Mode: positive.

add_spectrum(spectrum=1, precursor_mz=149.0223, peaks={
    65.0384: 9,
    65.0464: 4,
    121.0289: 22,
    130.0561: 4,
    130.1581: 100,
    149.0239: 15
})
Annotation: Fragments with one fitting formula: 65.0384 C5H5+. Eluted at 9.5 min.

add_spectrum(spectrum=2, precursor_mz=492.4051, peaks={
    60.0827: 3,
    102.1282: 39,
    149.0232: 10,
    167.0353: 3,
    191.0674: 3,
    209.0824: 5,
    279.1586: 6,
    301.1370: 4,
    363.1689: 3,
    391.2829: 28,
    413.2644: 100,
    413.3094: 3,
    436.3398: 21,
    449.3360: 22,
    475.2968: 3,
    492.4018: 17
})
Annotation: Best ion formula, uncertain: C30H54NO4+. A better scan would help confirm this. Some main peaks are unassigned, so the spectrum may be mixed. Eluted at 7.8 min.

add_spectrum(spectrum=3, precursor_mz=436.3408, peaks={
    149.0228: (100, "C8H5O3+"),
    167.0347: (14, "C8H7O4+"),
    191.0686: 7,
    209.0793: (11, "C11H13O4+"),
    279.0947: 3,
    279.1539: 13,
    301.1491: 5,
    391.2821: (31, "C24H39O4+ loss of C2H7N"),
    391.3093: 6,
    413.2657: 84,
    436.3386: (9, "precursor")
})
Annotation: Likely formula C26H42O4 ([M+NH4]+, ion C26H46NO4+). Likely class: Benzene and substituted derivatives. A better scan would help confirm this. Eluted at 9.5 min.
Ranked candidates for C26H42O4 [M+NH4]+: Dinonyl phthalate, CCCCCCCCCOC(=O)c1ccccc1C(=O)OCCCCCCCCC (0.10) | Octyl decyl phthalate, CCCCCCCCCCOC(=O)c1ccccc1C(=O)OCCCCCCCC (0.05) | 1-O-heptyl 2-O-undecyl benzene-1,2-dicarboxylate, CCCCCCCCCCCOC(=O)c1ccccc1C(=O)OCCCCCCC (0.03) | bis(2-ethylheptyl) benzene-1,2-dicarboxylate, CCCCCC(CC)COC(=O)c1ccccc1C(=O)OCC(CC)CCCCC (0.03) | something else (0.79)

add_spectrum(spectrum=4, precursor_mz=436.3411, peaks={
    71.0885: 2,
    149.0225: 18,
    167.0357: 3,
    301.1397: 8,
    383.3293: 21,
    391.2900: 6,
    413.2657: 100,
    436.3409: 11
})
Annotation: Ion formula C26H46NO4+; adduct and structure open. A better scan would help confirm this. Some main peaks are unassigned, so the spectrum may be mixed. Eluted at 8.1 min.

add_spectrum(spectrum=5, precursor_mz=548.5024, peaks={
    107.0495: (7, "C7H7O+"),
    121.0655: 2,
    149.0597: (52, "C9H9O2+"),
    163.1120: (8, "C11H15O+"),
    167.0699: (27, "C9H11O3+"),
    205.1223: 4,
    219.1747: 3,
    301.1409: 2,
    383.3271: 5,
    391.2838: 3,
    413.2664: 37,
    419.3512: (80, "C27H47O3+"),
    436.3434: 4,
    449.3334: 3,
    475.4140: (100, "C31H55O3+ loss of C4H11N"),
    478.3882: 44,
    531.4757: (9, "C35H63O3+ loss of NH3"),
    537.3930: 80,
    548.5039: (60, "precursor")
})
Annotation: Tentatively Irganox 1076, CCCCCCCCCCCCCCCCCCOC(=O)CCc1cc(C(C)(C)C)c(O)c(C(C)(C)C)c1 or a related isomer (C35H62O3, [M+NH4]+). Likely class: Fatty Acyls. A better scan would help confirm this. Eluted at 8.1 min.
Ranked candidates for C35H62O3 [M+NH4]+: Irganox 1076, CCCCCCCCCCCCCCCCCCOC(=O)CCc1cc(C(C)(C)C)c(O)c(C(C)(C)C)c1 (0.69) | octadecyl 3-(2,3-ditert-butyl-4-hydroxyphenyl)propanoate, CCCCCCCCCCCCCCCCCCOC(=O)CCc1ccc(O)c(C(C)(C)C)c1C(C)(C)C (0.03) | something else (0.28)

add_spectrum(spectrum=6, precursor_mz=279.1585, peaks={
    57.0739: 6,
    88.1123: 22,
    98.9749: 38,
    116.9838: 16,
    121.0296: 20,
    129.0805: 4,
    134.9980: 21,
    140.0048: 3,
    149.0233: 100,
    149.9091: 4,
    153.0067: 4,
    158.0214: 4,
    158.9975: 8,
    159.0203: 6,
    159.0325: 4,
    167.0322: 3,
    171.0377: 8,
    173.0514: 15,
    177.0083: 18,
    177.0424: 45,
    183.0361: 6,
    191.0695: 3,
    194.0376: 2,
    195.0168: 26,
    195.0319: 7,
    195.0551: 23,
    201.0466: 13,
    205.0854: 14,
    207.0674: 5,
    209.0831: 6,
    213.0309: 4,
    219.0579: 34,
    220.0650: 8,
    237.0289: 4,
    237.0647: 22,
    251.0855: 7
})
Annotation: Likely formula C16H22O4 ([M+H]+, ion C16H23O4+). Some main peaks are unassigned, so the spectrum may be mixed. Eluted at 7.9 min.

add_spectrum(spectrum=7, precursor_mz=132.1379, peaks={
    58.0668: 14,
    62.9301: 2,
    72.0846: 3,
    86.0966: (30, "C5H12N+ loss of C2H6O"),
    86.1184: 2,
    100.1098: 2,
    114.0536: 3,
    114.9968: 1,
    115.0922: 2,
    115.1346: 1,
    132.1376: (100, "precursor")
})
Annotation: Likely formula C7H17NO ([M+H]+, ion C7H18NO+). Likely class: Organonitrogen compounds. A better scan would help confirm this. Eluted at 9.6 min.

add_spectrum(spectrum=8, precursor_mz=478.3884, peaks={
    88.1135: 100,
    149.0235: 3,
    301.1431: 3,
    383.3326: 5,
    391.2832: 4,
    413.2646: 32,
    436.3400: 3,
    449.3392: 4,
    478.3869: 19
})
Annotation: Best ion formula, uncertain: C29H52NO4+. A better scan would help confirm this. Eluted at 8.1 min.

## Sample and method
Run details: run type: pooled QC
Study: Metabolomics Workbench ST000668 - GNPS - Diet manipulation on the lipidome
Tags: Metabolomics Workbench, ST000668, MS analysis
